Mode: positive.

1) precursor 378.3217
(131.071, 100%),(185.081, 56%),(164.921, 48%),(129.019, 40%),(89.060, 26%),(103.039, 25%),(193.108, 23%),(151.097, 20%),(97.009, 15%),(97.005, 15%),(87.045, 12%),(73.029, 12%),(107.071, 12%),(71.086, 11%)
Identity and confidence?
Tentative composition C20H44NO5+. The call may need more than this one scan. Estimated probability 0.80. The spectrum may be mixed. RT = 209 s Collision energy 27.5.
Candidates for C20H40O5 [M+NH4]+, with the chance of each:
- 0.50 2-[2-(2-octoxyethoxy)ethoxy]ethyl hexanoate, CCCCCCCCOCCOCCOCCOC(=O)CCCCC
- 0.50 other
Assigned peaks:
- m/z 71.086 C5H11+
- m/z 73.029 C3H5O2+
- m/z 87.045 C4H7O2+
- m/z 103.039 C4H7O3+
- m/z 107.071 C4H11O3+
- m/z 131.071 C6H11O3+
- m/z 151.097 C6H15O4+
- m/z 193.108 C8H17O5+

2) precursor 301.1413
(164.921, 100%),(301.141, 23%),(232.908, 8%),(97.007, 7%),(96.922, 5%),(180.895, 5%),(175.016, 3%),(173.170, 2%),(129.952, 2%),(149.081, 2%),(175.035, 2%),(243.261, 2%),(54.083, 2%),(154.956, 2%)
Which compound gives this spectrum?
Composition C16H22NaO4+; not identified further. Another ion of the same compound would help confirm this. Some main peaks are unassigned, so the spectrum may be mixed. RT = 211 s Collision energy 27.5.

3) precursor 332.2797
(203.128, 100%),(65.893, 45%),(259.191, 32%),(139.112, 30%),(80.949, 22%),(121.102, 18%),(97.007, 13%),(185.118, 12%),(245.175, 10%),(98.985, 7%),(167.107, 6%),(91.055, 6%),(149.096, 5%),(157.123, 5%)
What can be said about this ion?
[M+NH4]+ of C18H34O4, probably Dibutyl sebacate, CCCCOC(=O)CCCCCCCCC(=O)OCCCC. Likely class: Fatty Acyls. Estimated probability 0.72. RT = 214 s Collision energy 27.5.
Candidates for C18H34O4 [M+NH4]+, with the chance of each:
- 0.72 Dibutyl sebacate, CCCCOC(=O)CCCCCCCCC(=O)OCCCC
- 0.03 1-O-butyl 10-O-(2-methylpropyl) decanedioate, CCCCOC(=O)CCCCCCCCC(=O)OCC(C)C
- 0.25 other
Assigned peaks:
- m/z 91.055 C7H7+
- m/z 121.102 C9H13+
- m/z 139.112 C9H15O+
- m/z 149.096 C10H13O+
- m/z 157.123 C9H17O2+
- m/z 167.107 C10H15O2+
- m/z 203.128 C10H19O4+
- m/z 245.175 C13H25O4+ (loss of C5H13N)
- m/z 259.191 C14H27O4+ (loss of C4H11N)

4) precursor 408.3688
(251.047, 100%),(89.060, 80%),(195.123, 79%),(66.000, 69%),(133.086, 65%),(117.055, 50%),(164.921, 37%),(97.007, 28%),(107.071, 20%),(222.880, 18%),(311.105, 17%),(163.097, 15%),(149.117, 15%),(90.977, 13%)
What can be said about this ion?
Tentative composition C22H50NO5+. Estimated probability 0.64. The spectrum may be mixed. RT = 214 s Collision energy 27.5.
Candidates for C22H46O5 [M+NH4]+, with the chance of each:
- 0.39 2-[2-[2-(2-tetradecoxyethoxy)ethoxy]ethoxy]ethanol, CCCCCCCCCCCCCCOCCOCCOCCOCCO
- 0.03 CCCCCCCCCCCCC(C)OCCOCCOCCOCCO (in silico)
- 0.58 other
Assigned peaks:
- m/z 107.071 C4H11O3+
- m/z 117.055 C5H9O3+
- m/z 149.117 C7H17O3+
- m/z 163.097 C7H15O4+
- m/z 195.123 C8H19O5+

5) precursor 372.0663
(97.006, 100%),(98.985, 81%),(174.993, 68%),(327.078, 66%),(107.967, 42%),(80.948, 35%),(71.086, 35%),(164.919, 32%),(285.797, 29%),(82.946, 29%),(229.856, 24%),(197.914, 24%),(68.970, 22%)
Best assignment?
Reads as inorganic or metal-containing ion. Estimated probability 0.65. The spectrum may be mixed. RT = 214 s Collision energy 27.5.

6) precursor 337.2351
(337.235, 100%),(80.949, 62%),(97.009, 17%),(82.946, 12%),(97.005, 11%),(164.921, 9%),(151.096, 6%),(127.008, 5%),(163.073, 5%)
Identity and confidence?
Composition C18H34NaO4+; not identified further. Another ion of the same compound would help confirm this. RT = 216 s Collision energy 27.5.

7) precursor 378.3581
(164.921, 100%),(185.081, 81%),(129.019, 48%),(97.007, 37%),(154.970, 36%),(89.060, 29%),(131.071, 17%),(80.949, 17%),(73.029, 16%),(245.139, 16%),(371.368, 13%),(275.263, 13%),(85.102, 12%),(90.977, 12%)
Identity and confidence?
Tentative composition C21H48NO4+. The call may need more than this one scan. Some main peaks are unassigned, so the spectrum may be mixed. The spectrum may be mixed. RT = 218 s Collision energy 27.5.

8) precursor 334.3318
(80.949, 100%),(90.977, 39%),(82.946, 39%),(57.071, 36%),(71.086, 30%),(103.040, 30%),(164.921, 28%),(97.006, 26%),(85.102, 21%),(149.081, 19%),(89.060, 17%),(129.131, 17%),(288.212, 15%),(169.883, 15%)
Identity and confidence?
Tentative composition C19H44NO3+. This scan alone may not settle the call. Some main peaks are unassigned, so the spectrum may be mixed. RT = 219 s Collision energy 27.5.

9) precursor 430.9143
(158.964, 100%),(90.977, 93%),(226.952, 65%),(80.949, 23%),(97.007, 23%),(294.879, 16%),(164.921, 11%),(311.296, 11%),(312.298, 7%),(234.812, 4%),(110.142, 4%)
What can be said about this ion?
Reads as salt cluster ion (C6H6O12Na7+). Estimated probability 0.84. RT = 219 s Collision energy 27.5.

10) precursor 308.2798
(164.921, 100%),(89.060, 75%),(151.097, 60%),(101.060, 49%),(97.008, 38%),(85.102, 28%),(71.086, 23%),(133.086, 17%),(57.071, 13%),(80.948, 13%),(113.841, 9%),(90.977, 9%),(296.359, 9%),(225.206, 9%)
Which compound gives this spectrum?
Ion C16H38NO4+, likely [M+NH4]+ of C16H34O4; structure open. Estimated probability 0.84. RT = 220 s Collision energy 27.5.
Candidates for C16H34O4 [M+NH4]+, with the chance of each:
- 0.21 2-[2-(2-decoxyethoxy)ethoxy]ethanol, CCCCCCCCCCOCCOCCOCCO
- 0.16 2-[2-(2-decan-2-yloxyethoxy)ethoxy]ethanol, CCCCCCCCC(C)OCCOCCOCCO
- 0.03 2-[2-[2-(3-methylnonoxy)ethoxy]ethoxy]ethanol, CCCCCCC(C)CCOCCOCCOCCO
- 0.03 2-[2-(2-decan-3-yloxyethoxy)ethoxy]ethanol, CCCCCCCC(CC)OCCOCCOCCO
- 0.57 other
Assigned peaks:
- m/z 57.071 C4H9+
- m/z 71.086 C5H11+
- m/z 85.102 C6H13+
- m/z 101.060 C5H9O2+
- m/z 151.097 C6H15O4+

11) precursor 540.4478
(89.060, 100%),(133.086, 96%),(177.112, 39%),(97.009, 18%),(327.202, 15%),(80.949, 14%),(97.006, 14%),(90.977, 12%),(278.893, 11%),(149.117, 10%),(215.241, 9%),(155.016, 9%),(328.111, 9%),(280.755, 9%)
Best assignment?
Tentatively CCCCCCCCCCCCCCOCCOCCOCCOCCOCCOCCOCCO or a related isomer (C28H58O8, [M+NH4]+). Estimated probability 0.54. RT = 220 s Collision energy 27.5.
Candidates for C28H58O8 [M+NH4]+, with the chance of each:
- 0.54 CCCCCCCCCCCCCCOCCOCCOCCOCCOCCOCCOCCO
- 0.46 other
Assigned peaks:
- m/z 149.117 C7H17O3+
- m/z 327.202 C14H31O8+

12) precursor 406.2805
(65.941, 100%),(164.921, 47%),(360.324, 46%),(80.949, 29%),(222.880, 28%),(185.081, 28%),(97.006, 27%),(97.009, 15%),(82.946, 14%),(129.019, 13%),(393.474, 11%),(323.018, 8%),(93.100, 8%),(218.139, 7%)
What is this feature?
Tentative composition C20H40NO7+. The call may need more than this one scan. Some main peaks are unassigned, so the spectrum may be mixed. RT = 221 s Collision energy 27.5.

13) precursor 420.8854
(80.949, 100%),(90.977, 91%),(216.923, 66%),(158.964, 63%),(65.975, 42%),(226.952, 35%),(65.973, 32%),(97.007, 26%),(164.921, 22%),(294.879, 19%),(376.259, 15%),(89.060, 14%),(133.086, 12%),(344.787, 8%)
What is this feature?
Reads as inorganic or metal-containing ion. Estimated probability 0.80. RT = 222 s Collision energy 27.5.

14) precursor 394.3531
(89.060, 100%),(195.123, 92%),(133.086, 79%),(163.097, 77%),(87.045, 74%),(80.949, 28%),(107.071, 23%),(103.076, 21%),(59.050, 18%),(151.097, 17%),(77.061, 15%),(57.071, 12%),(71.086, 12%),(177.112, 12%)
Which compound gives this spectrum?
Tentative composition C21H48NO5+. Estimated probability 0.66. RT = 223 s Collision energy 27.5.
Candidates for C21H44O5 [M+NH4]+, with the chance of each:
- 0.14 2-[2-[2-(2-tridecoxyethoxy)ethoxy]ethoxy]ethanol, CCCCCCCCCCCCCOCCOCCOCCOCCO
- 0.86 other
Assigned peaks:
- m/z 57.071 C4H9+
- m/z 59.050 C3H7O+
- m/z 71.086 C5H11+
- m/z 77.061 C3H9O2+
- m/z 87.045 C4H7O2+
- m/z 103.076 C5H11O2+
- m/z 107.071 C4H11O3+
- m/z 151.097 C6H15O4+
- m/z 163.097 C7H15O4+
- m/z 195.123 C8H19O5+

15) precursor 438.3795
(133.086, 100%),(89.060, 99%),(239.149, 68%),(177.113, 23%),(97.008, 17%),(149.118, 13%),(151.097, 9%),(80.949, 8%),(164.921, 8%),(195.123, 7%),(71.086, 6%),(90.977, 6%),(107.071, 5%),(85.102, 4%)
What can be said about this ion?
Ion C23H52NO6+, likely [M+NH4]+ of C23H48O6; structure open. Likely class: Organooxygen compounds. Estimated probability 0.88. RT = 224 s Collision energy 27.5.
Candidates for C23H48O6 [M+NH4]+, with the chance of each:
- 0.13 2-[2-[2-[2-(2-tridecoxyethoxy)ethoxy]ethoxy]ethoxy]ethanol, CCCCCCCCCCCCCOCCOCCOCCOCCOCCO
- 0.08 CCCCCCCCCCCC(C)OCCOCCOCCOCCOCCO (in silico)
- 0.03 CCCCCCCC(CCCCC)OCCOCCOCCOCCOCCO
- 0.76 other
Assigned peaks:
- m/z 71.086 C5H11+
- m/z 85.102 C6H13+
- m/z 107.071 C4H11O3+
- m/z 149.118 C7H17O3+
- m/z 151.097 C6H15O4+
- m/z 195.123 C8H19O5+
- m/z 239.149 C10H23O6+

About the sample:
Source: Homo sapiens
Acquired on: Thermo Q Exactive Orbitrap
Preparation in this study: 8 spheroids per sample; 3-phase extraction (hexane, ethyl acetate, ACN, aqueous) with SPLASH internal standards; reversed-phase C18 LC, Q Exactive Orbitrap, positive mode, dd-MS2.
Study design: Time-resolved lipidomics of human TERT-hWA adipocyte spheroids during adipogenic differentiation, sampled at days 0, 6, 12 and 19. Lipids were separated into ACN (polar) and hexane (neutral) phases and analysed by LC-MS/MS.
Extract: hexane phase
Strain: TERT-hWA
Time: day 19
Treatment: adipogenic differentiation cocktail
Method: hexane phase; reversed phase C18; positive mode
Material: Adipocyte spheroids
Dataset: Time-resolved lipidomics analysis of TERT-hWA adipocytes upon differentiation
